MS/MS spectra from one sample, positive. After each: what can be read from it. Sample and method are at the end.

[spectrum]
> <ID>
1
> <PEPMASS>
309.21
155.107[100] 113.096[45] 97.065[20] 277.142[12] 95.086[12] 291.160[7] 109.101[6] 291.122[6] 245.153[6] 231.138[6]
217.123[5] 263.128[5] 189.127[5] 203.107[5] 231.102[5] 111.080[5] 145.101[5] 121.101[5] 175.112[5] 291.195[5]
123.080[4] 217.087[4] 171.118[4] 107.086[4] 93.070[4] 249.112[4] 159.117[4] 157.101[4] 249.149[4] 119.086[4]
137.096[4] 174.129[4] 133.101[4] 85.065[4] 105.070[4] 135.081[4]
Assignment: Possibly a dimer of the ion at 155.107. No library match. Formula: undetermined. Fragments with one fitting formula: 109.101 C8H13+, 97.065 C6H9O+, 95.086 C7H11+. RT 7.8 min.

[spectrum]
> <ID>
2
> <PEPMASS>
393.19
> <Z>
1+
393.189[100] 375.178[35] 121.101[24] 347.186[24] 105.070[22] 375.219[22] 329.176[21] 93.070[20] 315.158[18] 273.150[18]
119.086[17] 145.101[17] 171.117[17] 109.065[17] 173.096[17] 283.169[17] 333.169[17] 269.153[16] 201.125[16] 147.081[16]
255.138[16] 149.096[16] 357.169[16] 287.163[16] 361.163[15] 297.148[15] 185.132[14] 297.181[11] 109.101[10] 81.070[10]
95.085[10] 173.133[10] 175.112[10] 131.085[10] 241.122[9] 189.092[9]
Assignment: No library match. Formula: undetermined. Fragments with one fitting formula: 171.117 C13H15+, 149.096 C10H13O+, 121.101 C9H13+, 119.086 C9H11+, 109.101 C8H13+, 109.065 C7H9O+, 105.070 C8H9+, 93.070 C7H9+. RT 8.0 min.

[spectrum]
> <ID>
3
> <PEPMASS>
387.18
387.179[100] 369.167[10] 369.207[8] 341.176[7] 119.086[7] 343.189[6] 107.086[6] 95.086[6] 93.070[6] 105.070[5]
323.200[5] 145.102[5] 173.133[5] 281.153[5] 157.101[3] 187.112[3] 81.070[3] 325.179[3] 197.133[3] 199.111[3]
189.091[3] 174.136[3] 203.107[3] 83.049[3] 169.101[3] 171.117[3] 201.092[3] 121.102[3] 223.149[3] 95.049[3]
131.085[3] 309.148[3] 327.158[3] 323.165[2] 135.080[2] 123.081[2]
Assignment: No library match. Formula: undetermined. Fragments with one fitting formula: 173.133 C13H17+, 119.086 C9H11+, 107.086 C8H11+, 105.070 C8H9+, 95.086 C7H11+, 93.070 C7H9+, 83.049 C5H7O+, 81.070 C6H9+. RT 8.0 min.

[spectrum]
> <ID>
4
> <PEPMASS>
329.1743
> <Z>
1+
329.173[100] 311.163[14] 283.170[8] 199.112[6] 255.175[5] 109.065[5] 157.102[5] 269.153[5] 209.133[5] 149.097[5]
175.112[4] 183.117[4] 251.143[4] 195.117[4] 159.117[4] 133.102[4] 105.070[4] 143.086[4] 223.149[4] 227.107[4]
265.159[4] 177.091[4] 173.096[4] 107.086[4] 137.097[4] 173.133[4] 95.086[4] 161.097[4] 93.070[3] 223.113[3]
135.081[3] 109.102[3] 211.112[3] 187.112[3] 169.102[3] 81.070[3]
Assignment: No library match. Formula: undetermined. Fragments with one fitting formula: 173.133 C13H17+, 159.117 C12H15+, 149.097 C10H13O+, 143.086 C11H11+, 109.065 C7H9O+, 107.086 C8H11+, 105.070 C8H9+, 95.086 C7H11+. RT 7.9 min.

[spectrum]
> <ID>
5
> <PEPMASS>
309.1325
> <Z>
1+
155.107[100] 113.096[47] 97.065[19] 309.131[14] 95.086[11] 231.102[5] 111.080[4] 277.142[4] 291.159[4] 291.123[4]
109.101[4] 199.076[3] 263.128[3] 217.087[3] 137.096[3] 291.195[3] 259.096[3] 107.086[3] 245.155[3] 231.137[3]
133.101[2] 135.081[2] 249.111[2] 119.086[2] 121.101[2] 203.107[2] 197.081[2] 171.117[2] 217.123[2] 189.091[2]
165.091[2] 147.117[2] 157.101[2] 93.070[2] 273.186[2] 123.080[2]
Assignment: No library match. Formula: undetermined. Fragments with one fitting formula: 155.107 C9H15O2+, 113.096 C7H13O+, 97.065 C6H9O+, 95.086 C7H11+. RT 7.8 min.

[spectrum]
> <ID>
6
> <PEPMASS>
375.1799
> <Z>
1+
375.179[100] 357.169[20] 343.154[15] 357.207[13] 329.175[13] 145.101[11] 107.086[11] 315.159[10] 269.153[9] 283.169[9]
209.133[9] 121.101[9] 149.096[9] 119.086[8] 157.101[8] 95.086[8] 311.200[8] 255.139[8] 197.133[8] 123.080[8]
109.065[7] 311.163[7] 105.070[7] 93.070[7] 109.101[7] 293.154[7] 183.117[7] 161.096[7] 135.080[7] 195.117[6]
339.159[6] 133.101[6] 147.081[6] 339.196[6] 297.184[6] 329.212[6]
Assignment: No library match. Formula: undetermined. Fragments with one fitting formula: 149.096 C10H13O+, 123.080 C8H11O+, 121.101 C9H13+, 119.086 C9H11+, 109.065 C7H9O+, 107.086 C8H11+, 105.070 C8H9+, 95.086 C7H11+. RT 8.0 min.

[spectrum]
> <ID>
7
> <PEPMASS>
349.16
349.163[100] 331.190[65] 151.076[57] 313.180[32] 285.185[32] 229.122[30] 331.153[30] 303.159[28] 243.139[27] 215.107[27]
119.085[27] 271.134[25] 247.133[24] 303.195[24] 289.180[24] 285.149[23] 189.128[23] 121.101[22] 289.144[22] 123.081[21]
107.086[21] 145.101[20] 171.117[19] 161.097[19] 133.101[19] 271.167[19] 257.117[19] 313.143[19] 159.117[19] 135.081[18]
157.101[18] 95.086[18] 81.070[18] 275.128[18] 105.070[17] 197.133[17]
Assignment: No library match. Formula: undetermined. Fragments with one fitting formula: 171.117 C13H15+, 159.117 C12H15+, 151.076 C9H11O2+, 135.081 C9H11O+, 123.081 C8H11O+, 121.101 C9H13+, 119.085 C9H11+, 107.086 C8H11+. RT 7.9 min.

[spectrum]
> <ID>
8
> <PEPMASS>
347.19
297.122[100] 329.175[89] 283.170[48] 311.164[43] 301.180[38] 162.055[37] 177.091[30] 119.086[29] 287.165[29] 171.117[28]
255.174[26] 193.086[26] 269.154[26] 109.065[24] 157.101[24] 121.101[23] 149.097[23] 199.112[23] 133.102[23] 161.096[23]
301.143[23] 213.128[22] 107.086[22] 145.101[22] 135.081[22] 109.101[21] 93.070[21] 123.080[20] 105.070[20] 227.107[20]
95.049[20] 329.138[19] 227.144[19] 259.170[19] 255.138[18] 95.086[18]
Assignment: Likely calcium adduct ion: CaC16H34NO2Cl+. Estimated probability 0.64. RT 7.9 min.

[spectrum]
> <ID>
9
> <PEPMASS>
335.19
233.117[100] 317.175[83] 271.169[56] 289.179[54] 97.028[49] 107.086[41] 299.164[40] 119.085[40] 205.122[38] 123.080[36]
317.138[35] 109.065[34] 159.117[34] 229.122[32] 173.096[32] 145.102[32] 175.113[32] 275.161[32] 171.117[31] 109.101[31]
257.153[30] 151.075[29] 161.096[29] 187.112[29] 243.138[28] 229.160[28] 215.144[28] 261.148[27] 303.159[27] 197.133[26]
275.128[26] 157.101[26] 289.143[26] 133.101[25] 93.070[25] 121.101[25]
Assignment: Likely calcium adduct ion: CaC18H31O3+. Estimated probability 0.53. RT 7.9 min.

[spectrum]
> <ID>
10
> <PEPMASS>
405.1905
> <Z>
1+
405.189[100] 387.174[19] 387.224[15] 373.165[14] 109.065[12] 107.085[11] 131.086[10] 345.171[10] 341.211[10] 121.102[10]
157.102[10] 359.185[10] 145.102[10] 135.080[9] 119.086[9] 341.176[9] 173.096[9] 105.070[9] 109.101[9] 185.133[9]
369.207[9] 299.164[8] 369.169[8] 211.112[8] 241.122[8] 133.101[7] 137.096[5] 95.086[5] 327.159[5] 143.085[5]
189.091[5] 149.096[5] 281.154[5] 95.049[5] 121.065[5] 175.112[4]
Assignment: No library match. Formula: undetermined. Fragments with one fitting formula: 135.080 C9H11O+, 131.086 C10H11+, 121.102 C9H13+, 119.086 C9H11+, 109.101 C8H13+, 109.065 C7H9O+, 107.085 C8H11+, 105.070 C8H9+. RT 8.0 min.

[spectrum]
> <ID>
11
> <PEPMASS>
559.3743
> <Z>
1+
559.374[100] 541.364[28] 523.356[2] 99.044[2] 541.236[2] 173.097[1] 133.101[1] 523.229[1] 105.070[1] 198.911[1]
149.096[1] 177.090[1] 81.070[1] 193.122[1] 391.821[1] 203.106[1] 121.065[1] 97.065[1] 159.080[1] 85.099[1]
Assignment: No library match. Formula: undetermined. Fragments with one fitting formula: 99.044 C5H7O2+. RT 8.0 min.

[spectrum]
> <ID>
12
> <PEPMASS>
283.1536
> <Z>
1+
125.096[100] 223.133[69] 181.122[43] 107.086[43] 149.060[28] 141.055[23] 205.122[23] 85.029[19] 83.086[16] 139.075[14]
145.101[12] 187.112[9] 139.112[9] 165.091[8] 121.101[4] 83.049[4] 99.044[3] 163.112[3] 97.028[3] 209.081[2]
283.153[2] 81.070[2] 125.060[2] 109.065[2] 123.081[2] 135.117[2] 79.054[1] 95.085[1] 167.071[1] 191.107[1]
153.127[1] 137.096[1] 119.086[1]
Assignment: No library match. Formula: undetermined. Fragments with one fitting formula: 141.055 C7H9O3+, 139.112 C9H15O+, 125.096 C8H13O+, 107.086 C8H11+, 85.029 C4H5O2+, 83.086 C6H11+. RT 7.9 min.

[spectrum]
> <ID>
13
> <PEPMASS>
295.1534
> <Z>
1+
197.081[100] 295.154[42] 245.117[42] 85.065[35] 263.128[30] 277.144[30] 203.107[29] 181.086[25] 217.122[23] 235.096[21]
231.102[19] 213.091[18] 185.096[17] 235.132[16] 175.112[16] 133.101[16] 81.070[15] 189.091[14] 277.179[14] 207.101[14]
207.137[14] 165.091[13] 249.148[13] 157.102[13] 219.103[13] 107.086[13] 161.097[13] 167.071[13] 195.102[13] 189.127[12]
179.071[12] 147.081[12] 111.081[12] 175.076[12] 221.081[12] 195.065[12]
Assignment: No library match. Formula: undetermined. Fragments with one fitting formula: 167.071 C9H11O3+, 111.081 C7H11O+, 107.086 C8H11+, 85.065 C5H9O+, 81.070 C6H9+. RT 7.9 min.

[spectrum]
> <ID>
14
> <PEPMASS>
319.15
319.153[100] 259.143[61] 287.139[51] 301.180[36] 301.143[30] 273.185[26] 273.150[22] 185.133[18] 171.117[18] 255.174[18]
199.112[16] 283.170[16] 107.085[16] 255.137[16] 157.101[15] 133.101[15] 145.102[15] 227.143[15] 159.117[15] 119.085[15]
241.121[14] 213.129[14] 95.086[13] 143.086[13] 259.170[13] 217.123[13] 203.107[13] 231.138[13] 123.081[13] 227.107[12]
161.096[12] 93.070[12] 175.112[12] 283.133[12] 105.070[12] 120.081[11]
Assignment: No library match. Formula: undetermined. Fragments with one fitting formula: 159.117 C12H15+, 143.086 C11H11+, 123.081 C8H11O+, 119.085 C9H11+, 107.085 C8H11+, 105.070 C8H9+, 95.086 C7H11+, 93.070 C7H9+. RT 8.0 min.

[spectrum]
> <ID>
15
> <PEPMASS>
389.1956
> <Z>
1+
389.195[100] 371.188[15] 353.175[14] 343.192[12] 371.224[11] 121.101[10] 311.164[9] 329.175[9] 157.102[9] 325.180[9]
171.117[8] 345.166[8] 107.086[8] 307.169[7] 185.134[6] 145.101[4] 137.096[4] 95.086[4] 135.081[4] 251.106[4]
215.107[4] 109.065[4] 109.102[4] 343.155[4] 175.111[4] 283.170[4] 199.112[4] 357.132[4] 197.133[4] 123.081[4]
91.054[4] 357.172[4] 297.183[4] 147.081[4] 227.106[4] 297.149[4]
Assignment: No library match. Formula: undetermined. Fragments with one fitting formula: 171.117 C13H15+, 137.096 C9H13O+, 135.081 C9H11O+, 121.101 C9H13+, 109.102 C8H13+, 109.065 C7H9O+, 107.086 C8H11+, 95.086 C7H11+. RT 8.0 min.

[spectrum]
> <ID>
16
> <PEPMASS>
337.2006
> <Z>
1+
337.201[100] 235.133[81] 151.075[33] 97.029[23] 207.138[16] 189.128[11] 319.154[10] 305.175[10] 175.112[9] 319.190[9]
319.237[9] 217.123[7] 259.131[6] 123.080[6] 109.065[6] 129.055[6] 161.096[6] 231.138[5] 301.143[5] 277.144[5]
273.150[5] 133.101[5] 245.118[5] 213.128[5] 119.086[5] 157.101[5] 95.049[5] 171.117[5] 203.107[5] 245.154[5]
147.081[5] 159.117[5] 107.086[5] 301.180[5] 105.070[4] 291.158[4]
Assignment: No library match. Formula: undetermined. Fragments with one fitting formula: 171.117 C13H15+, 159.117 C12H15+, 129.055 C6H9O3+, 123.080 C8H11O+, 119.086 C9H11+, 109.065 C7H9O+, 97.029 C5H5O2+, 95.049 C6H7O+. RT 7.9 min.

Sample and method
Source given for the study: environmental samples
Instrument: Q Exactive
Extract: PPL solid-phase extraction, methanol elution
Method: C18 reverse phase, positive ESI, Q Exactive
Material: seawater dissolved organic matter
Latitude and longitude as deposited: 34.85 N, 121.53 W
Project: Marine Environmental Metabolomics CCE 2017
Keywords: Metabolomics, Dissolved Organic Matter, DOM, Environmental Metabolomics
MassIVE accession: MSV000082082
